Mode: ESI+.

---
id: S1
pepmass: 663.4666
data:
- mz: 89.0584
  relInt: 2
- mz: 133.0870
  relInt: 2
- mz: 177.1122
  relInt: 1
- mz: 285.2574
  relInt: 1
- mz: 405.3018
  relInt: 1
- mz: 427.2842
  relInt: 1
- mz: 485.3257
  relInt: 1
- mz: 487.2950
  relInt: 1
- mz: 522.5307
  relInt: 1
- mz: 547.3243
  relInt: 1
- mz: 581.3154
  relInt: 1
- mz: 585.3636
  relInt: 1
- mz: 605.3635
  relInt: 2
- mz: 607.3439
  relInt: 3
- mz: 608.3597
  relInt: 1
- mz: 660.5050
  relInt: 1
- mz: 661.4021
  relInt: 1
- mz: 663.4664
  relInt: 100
The ion is C33H68NaO11+. This ion alone may not settle the call. RT = 411 s

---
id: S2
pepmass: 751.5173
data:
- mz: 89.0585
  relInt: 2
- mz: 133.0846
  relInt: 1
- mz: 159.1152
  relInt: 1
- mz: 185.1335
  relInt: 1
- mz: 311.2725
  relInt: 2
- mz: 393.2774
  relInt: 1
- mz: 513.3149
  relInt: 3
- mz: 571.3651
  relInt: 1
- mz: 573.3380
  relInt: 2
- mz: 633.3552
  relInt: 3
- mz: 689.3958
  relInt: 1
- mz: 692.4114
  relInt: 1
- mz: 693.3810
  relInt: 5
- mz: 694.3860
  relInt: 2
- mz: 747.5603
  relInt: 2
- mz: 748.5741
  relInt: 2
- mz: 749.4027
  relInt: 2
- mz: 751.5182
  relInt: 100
Best ion formula, uncertain: C37H76NaO13+. This ion alone may not settle the call. RT = 411 s

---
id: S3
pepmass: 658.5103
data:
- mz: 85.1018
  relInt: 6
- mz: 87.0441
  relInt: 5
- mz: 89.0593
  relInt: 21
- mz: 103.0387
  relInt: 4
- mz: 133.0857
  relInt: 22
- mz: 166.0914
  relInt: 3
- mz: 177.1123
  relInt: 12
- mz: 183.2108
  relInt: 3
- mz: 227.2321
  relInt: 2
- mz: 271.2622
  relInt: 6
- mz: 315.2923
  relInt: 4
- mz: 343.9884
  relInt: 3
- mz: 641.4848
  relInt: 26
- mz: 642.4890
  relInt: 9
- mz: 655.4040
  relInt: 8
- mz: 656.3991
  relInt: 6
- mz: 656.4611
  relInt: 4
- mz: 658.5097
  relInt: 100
[M+NH4]+ of C33H68O11; a weak lead is C13-Alcohol-10-ethoxylate, CCCCCCCCCCCCCOCCOCCOCCOCCOCCOCCOCCOCCOCCOCCO or something close to it. Likely class: Organooxygen compounds. Estimated probability 0.51. RT = 412 s.
Candidates for C33H68O11 [M+NH4]+, with the chance of each: C13-Alcohol-10-ethoxylate, CCCCCCCCCCCCCOCCOCCOCCOCCOCCOCCOCCOCCOCCOCCO: 0.38 | CC(C)CCCCCCCCCCOCCOCCOCCOCCOCCOCCOCCOCCOCCOCCO: 0.03 | none of these: 0.59
Peak assignments: 658.5097 = precursor | 641.4848 = C33H69O11+ loss of NH3 | 315.2923 = C22H37N+• | 271.2622 = C17H35O2+ | 183.2108 = C13H27+ | 177.1123 = C8H17O4+ | 133.0857 = C6H13O3+ | 103.0387 = C4H7O3+ | 89.0593 = C4H9O2+ | 87.0441 = C4H7O2+ | 85.1018 = C6H13+

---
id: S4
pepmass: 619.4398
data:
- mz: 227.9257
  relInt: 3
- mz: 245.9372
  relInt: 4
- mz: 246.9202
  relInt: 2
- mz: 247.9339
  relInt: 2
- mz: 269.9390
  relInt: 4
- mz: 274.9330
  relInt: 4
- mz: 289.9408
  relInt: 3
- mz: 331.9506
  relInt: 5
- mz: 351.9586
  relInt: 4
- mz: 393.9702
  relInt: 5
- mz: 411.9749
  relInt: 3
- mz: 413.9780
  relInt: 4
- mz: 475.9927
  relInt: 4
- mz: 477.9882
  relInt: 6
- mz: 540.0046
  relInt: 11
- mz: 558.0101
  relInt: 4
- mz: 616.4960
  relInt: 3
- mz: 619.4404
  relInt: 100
The ion is C31H64NaO10+. This ion alone may not settle the call. RT = 412 s

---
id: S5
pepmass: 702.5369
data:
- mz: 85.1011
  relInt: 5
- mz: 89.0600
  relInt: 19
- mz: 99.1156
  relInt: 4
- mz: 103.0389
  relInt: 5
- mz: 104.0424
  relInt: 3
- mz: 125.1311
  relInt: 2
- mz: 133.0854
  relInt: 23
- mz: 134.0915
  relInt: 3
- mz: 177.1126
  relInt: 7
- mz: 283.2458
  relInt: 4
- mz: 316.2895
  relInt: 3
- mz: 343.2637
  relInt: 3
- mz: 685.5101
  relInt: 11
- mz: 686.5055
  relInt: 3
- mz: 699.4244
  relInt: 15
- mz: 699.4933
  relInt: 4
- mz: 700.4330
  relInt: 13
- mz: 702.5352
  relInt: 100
Best ion formula, uncertain: C35H76NO12+. Estimated probability 0.60. RT = 412 s.
Candidates for C35H72O12 [M+NH4]+, with the chance of each: CCCCCCCCCCCCCOCCOCCOCCOCCOCCOCCOCCOCCOCCOCCOCCO: 0.19 | CC(C)CCCCCCCCCCOCCOCCOCCOCCOCCOCCOCCOCCOCCOCCOCCO: 0.05 | none of these: 0.76
Peak assignments: 702.5352 = precursor | 686.5055 = C34H72NO12+ loss of CH4 | 685.5101 = C35H73O12+ loss of NH3 | 343.2637 = C23H35O2+ | 177.1126 = C8H17O4+ | 133.0854 = C6H13O3+ | 103.0389 = C4H7O3+ | 99.1156 = C7H15+ | 89.0600 = C4H9O2+ | 85.1011 = C6H13+

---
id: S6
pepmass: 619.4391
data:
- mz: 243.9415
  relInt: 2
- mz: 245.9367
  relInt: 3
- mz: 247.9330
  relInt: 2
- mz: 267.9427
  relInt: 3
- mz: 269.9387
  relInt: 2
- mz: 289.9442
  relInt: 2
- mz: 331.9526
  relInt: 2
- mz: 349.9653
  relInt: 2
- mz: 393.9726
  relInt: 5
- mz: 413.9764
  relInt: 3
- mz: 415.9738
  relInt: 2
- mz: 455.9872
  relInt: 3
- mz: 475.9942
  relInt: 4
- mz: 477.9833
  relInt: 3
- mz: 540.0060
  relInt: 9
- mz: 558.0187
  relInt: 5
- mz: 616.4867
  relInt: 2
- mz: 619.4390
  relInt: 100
The ion is C31H64NaO10+. This ion alone may not settle the call. RT = 412 s

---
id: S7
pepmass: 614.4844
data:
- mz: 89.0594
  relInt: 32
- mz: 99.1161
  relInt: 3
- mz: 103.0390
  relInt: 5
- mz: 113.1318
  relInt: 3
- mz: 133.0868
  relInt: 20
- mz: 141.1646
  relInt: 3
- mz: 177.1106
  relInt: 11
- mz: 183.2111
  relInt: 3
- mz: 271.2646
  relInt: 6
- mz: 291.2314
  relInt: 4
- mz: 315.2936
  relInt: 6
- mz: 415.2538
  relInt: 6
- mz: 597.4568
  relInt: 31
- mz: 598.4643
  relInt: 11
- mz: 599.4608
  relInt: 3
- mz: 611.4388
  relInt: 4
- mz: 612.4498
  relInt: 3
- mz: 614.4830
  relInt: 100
[M+NH4]+ of C31H64O10; a weak lead is CCCCCCCCCCCCCOCCOCCOCCOCCOCCOCCOCCOCCOCCO or something close to it. Likely class: Organooxygen compounds. Estimated probability 0.51. RT = 412 s.
Candidates for C31H64O10 [M+NH4]+, with the chance of each: CCCCCCCCCCCCCOCCOCCOCCOCCOCCOCCOCCOCCOCCO: 0.37 | CC(C)CCCCCCCCCCOCCOCCOCCOCCOCCOCCOCCOCCOCCO: 0.06 | CCCCCCCCCCC(C)COCCOCCOCCOCCOCCOCCOCCOCCOCCO: 0.04 | none of these: 0.53
Peak assignments: 614.4830 = precursor | 597.4568 = C31H65O10+ loss of NH3 | 415.2538 = C18H39O10+ | 291.2314 = C19H31O2+ | 183.2111 = C13H27+ | 177.1106 = C8H17O4+ | 113.1318 = C8H17+ | 103.0390 = C4H7O3+ | 99.1161 = C7H15+ | 89.0594 = C4H9O2+

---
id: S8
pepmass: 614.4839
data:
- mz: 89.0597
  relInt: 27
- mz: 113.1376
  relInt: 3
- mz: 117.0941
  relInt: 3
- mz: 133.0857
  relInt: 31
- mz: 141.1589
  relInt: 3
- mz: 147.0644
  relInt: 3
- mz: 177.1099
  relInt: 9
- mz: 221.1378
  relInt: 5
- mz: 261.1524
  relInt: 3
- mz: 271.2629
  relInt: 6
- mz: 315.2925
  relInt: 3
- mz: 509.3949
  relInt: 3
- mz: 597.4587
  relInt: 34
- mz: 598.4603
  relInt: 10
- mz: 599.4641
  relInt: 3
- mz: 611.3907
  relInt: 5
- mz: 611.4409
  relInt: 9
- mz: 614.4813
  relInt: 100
[M+NH4]+ of C31H64O10; a weak lead is CCCCCCCCCCCCCOCCOCCOCCOCCOCCOCCOCCOCCOCCO or something close to it. Likely class: Organooxygen compounds. Estimated probability 0.51. RT = 413 s.
Candidates for C31H64O10 [M+NH4]+, with the chance of each: CCCCCCCCCCCCCOCCOCCOCCOCCOCCOCCOCCOCCOCCO: 0.37 | CC(C)CCCCCCCCCCOCCOCCOCCOCCOCCOCCOCCOCCOCCO: 0.06 | CCCCCCCCCCC(C)COCCOCCOCCOCCOCCOCCOCCOCCOCCO: 0.04 | none of these: 0.53
Peak assignments: 614.4813 = precursor | 597.4587 = C31H65O10+ loss of NH3 | 271.2629 = C17H35O2+ | 221.1378 = C10H21O5+ | 147.0644 = C6H11O4+ | 133.0857 = C6H13O3+ | 89.0597 = C4H9O2+

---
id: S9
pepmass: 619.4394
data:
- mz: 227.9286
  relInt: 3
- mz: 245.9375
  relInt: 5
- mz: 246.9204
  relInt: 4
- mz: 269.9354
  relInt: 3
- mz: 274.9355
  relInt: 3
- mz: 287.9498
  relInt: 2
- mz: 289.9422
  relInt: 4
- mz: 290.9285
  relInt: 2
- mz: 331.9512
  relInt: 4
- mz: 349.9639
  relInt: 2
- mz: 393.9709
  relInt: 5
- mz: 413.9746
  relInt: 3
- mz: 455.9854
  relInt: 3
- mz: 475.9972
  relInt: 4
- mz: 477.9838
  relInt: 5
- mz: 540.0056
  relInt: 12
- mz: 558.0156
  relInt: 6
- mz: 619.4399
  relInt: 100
The ion is C31H64NaO10+. This ion alone may not settle the call. RT = 414 s

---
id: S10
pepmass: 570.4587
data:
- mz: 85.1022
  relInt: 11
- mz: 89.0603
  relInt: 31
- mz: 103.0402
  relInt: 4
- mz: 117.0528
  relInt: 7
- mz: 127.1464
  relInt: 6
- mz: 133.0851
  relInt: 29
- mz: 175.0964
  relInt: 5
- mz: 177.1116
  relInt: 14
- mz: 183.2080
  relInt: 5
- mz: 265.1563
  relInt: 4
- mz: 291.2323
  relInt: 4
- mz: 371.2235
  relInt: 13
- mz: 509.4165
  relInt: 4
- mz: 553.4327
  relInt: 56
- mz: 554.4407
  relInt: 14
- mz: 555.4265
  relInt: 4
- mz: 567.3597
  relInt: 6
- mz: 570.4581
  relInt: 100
Likely formula C29H60O9 ([M+NH4]+, ion C29H64NO9+). A better scan would help confirm this. Estimated probability 0.89. RT = 414 s.
Peak assignments: 570.4581 = precursor | 553.4327 = C29H61O9+ loss of NH3 | 291.2323 = C19H31O2+ | 177.1116 = C8H17O4+ | 175.0964 = C8H15O4+ | 133.0851 = C6H13O3+ | 89.0603 = C4H9O2+

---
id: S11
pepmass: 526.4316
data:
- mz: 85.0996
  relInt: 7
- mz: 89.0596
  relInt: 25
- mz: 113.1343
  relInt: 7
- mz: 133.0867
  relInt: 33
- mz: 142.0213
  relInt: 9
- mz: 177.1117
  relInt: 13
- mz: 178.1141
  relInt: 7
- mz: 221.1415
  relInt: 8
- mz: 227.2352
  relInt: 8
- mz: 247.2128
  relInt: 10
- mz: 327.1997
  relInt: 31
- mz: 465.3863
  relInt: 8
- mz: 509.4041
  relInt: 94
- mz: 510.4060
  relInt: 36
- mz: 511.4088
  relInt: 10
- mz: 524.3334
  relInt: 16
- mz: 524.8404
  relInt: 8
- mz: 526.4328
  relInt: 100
Likely formula C27H56O8 ([M+NH4]+, ion C27H60NO8+). Estimated probability 0.87. RT = 416 s.
Candidates for C27H56O8 [M+NH4]+, with the chance of each: CCCCCCCCCCCCCOCCOCCOCCOCCOCCOCCOCCO: 0.22 | CC(C)CCCCCCCCCCOCCOCCOCCOCCOCCOCCOCCO: 0.16 | none of these: 0.62
Peak assignments: 526.4328 = precursor | 509.4041 = C27H57O8+ loss of NH3 | 327.1997 = C14H31O8+ | 227.2352 = C15H31O+

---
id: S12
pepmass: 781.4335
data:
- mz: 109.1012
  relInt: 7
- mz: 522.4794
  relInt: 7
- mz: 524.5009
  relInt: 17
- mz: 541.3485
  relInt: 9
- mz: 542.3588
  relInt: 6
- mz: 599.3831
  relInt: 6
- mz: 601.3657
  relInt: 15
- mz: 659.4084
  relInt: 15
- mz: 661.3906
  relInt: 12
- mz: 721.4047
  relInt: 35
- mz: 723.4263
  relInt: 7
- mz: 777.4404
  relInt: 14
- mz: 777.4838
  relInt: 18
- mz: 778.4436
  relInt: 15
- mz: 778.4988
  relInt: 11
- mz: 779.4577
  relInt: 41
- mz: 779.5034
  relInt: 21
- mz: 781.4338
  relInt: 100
Best ion formula, uncertain: C39H66NaO14+. A better scan would help confirm this. RT = 420 s

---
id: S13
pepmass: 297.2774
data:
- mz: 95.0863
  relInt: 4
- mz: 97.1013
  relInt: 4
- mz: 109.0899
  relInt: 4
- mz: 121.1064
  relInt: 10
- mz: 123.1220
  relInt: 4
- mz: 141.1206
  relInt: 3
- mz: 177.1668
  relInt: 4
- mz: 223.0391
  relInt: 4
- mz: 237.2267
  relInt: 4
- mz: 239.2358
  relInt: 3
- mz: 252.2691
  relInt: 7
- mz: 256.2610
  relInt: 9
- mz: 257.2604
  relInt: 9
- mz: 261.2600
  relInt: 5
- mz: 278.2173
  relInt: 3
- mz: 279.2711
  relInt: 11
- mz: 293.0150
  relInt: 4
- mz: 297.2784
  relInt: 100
The ion is C19H37O2+. A better scan would help confirm this. RT = 423 s

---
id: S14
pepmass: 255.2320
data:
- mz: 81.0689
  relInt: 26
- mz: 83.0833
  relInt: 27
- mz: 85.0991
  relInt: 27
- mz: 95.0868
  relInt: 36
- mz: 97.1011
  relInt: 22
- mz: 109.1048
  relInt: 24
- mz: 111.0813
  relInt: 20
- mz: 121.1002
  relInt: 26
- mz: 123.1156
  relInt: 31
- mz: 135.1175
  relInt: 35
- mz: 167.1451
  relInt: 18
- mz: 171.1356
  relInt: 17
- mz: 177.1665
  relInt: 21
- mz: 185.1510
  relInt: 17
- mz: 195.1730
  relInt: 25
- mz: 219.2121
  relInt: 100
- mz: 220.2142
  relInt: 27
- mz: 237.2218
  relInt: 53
The ion is C16H31O2+. RT = 426 s

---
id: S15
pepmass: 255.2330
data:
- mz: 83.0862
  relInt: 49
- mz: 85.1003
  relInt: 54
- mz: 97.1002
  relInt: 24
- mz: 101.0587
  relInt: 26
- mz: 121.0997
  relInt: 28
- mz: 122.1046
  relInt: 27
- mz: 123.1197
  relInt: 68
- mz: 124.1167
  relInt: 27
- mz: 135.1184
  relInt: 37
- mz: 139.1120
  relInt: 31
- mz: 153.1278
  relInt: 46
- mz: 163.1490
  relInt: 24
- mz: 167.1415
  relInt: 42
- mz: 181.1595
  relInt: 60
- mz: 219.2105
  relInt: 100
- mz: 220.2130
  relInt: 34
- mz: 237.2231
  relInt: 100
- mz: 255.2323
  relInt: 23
The ion is C16H31O2+. RT = 427 s

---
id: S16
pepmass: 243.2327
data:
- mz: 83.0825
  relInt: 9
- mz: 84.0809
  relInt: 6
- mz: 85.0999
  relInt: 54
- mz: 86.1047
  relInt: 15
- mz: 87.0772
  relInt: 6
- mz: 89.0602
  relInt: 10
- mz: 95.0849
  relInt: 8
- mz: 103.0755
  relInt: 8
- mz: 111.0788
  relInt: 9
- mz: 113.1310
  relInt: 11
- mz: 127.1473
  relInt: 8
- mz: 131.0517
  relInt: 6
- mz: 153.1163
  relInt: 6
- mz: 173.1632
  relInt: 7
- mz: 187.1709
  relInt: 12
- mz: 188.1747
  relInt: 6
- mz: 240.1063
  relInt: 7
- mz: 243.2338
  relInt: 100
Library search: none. Formula: undetermined. Precursor loses C4H8 to 187.1709. By mass alone: 127.1473 C9H19+, 103.0755 C5H11O2+, 89.0602 C4H9O2+. RT = 429 s

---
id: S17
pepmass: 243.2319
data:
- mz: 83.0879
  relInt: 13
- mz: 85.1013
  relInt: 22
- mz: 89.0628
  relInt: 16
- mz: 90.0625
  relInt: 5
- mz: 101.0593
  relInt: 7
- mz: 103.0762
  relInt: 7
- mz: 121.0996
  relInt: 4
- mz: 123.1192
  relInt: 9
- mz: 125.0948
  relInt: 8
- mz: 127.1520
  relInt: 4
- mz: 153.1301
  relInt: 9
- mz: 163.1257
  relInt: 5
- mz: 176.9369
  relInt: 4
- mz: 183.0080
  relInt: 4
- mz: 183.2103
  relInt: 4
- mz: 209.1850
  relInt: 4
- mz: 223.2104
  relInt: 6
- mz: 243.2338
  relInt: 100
Likely formula C15H30O2 ([M+H]+, ion C15H31O2+). RT = 430 s

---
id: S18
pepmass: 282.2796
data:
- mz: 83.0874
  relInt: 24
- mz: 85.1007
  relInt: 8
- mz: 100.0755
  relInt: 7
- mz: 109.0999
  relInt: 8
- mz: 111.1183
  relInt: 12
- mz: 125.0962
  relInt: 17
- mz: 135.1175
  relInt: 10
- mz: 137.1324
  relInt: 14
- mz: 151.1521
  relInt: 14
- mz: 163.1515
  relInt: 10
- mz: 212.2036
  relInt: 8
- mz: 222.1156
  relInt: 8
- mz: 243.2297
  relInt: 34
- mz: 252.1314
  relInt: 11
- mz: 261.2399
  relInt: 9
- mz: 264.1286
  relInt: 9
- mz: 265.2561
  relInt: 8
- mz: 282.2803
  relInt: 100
Best ion formula, uncertain: C18H36NO+. RT = 431 s

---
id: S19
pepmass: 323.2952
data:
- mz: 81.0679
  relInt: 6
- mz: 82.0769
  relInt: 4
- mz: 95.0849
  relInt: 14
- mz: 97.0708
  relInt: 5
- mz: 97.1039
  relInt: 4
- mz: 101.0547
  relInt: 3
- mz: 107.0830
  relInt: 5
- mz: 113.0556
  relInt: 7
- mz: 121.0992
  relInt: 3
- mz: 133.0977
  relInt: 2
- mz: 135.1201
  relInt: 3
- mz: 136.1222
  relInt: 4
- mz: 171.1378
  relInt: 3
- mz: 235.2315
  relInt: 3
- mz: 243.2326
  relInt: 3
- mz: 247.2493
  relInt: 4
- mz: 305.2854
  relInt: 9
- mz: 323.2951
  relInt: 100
Tentatively the lipid FA 21:2 (C21H38O2, [M+H]+). RT = 431 s

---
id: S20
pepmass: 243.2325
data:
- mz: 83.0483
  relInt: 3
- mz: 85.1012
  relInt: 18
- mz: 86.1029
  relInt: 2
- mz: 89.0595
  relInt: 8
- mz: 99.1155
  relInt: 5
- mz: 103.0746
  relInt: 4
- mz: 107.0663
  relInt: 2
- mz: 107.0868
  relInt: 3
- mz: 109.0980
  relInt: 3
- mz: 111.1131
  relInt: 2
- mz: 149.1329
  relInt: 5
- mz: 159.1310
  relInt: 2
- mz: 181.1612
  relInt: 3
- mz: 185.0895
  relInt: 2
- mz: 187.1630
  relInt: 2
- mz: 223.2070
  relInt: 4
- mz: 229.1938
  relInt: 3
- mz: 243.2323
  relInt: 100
Likely formula C15H30O2 ([M+H]+, ion C15H31O2+). RT = 432 s

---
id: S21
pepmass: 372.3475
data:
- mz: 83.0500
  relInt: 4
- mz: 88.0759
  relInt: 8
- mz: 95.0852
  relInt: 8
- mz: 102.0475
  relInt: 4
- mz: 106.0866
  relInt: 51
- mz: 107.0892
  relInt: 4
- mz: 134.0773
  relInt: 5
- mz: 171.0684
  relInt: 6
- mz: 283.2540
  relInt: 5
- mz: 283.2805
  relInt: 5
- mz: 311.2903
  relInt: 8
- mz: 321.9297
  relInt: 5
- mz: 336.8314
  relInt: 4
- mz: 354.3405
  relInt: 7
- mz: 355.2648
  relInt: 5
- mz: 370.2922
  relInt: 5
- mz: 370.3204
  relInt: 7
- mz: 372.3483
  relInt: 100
[M+H]+ of C22H45NO3; a weak lead is N,N-bis(2-hydroxyethyl)octadecanamide, CCCCCCCCCCCCCCCCCC(=O)N(CCO)CCO or something close to it. Likely class: Fatty Acyls. Estimated probability 0.59. RT = 434 s.
Candidates for C22H45NO3 [M+H]+, with the chance of each: N,N-bis(2-hydroxyethyl)octadecanamide, CCCCCCCCCCCCCCCCCC(=O)N(CCO)CCO: 0.59 | none of these: 0.41
Peak assignments: 372.3483 = precursor | 106.0866 = C4H12NO2+ | 95.0852 = C7H11+ | 88.0759 = C4H10NO+ | 83.0500 = C5H7O+

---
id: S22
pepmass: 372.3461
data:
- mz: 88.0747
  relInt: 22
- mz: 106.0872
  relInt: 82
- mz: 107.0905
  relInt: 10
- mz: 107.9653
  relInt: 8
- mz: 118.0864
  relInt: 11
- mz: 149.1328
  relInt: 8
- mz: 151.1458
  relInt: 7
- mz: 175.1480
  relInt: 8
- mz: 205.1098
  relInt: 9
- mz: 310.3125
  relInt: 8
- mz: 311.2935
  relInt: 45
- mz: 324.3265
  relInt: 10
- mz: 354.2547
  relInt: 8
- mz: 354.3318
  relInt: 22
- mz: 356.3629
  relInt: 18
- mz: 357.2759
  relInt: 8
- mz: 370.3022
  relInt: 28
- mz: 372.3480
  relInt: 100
The ion is C22H46NO3+. RT = 436 s

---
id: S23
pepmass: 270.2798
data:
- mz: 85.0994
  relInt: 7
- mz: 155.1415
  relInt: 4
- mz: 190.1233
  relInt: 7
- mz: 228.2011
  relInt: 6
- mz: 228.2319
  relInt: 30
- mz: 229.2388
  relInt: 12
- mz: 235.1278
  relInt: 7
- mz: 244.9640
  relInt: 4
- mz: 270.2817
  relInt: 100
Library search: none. Formula candidates: C17H36NO+ (score 0.37, explains 39%). Precursor loses C3H6 to 228.2319. RT = 436 s

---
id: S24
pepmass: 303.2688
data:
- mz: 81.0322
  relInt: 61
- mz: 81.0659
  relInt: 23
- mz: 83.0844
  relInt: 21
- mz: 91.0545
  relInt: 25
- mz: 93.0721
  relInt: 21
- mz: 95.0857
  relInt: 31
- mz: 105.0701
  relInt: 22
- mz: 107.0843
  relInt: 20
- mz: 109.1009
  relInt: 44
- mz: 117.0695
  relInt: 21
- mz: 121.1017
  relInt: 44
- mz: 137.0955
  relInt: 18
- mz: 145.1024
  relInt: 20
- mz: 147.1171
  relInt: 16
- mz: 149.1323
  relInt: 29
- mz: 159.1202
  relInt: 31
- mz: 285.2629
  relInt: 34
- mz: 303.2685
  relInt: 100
The ion is C21H35O+. Estimated probability 0.99. RT = 439 s.
Peak assignments: 303.2685 = precursor | 149.1323 = C11H17+ | 147.1171 = C11H15+ | 137.0955 = C9H13O+ | 121.1017 = C9H13+ | 117.0695 = C9H9+ | 109.1009 = C8H13+ | 107.0843 = C8H11+ | 105.0701 = C8H9+ | 95.0857 = C7H11+ | 91.0545 = C7H7+ | 83.0844 = C6H11+

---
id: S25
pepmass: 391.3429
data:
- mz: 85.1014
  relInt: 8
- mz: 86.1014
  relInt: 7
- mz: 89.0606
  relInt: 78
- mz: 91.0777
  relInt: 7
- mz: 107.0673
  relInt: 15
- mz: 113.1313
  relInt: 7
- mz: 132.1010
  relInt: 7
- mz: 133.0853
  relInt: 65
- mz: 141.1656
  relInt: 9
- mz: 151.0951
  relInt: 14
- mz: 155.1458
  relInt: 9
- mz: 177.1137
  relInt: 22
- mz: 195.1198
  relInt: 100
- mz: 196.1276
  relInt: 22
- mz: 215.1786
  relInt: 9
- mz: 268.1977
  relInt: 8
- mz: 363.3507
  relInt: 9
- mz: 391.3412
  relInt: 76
Best ion formula, uncertain: C22H47O5+. A better scan would help confirm this. RT = 439 s

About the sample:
Organism: Homo sapiens
Acquired on: maXis
Study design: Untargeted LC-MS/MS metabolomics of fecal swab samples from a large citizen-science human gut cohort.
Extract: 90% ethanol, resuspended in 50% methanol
Material: feces
Clinical group: healthy
Title: AmericanGut3K dataset
